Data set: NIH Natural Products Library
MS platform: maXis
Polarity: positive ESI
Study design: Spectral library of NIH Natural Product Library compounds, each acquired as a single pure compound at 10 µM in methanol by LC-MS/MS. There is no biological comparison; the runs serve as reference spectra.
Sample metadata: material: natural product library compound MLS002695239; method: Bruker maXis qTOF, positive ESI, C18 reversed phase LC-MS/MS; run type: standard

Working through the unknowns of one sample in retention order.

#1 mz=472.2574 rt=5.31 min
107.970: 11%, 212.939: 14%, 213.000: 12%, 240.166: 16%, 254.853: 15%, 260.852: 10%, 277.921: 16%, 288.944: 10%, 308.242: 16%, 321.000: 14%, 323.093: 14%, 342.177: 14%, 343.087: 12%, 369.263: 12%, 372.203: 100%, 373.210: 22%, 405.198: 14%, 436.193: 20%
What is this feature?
Tentative formulas, best first: C20H44NO7P2+, score 0.08.

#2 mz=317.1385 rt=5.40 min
116.061: 5%, 119.087: 5% C9H11+, 125.967: 6%, 128.896: 6%, 132.053: 5%, 134.938: 5%, 141.068: 5%, 147.082: 8% C10H11O+, 157.066: 11% C11H9O+, 160.050: 6%, 175.076: 18% C11H11O2+, 176.080: 12%, 199.915: 6%, 203.071: 100% C12H11O3+, 204.073: 27%, 232.072: 5%, 237.043: 6%, 254.888: 5%
Best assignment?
Tentative composition C18H21O5+. Confidence 0.63.
Structure candidates for C18H20O5 [M+H]+, most likely first: CC(C)=CCOc1ccc2c(C)c(CC(=O)O)c(=O)oc2c1C (15%) | not listed (85%)

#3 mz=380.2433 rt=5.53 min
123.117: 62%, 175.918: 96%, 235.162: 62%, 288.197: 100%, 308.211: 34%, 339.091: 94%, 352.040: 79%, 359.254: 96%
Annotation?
Tentative composition C21H34NO5+. Much of the strong signal is not assigned to this ion.
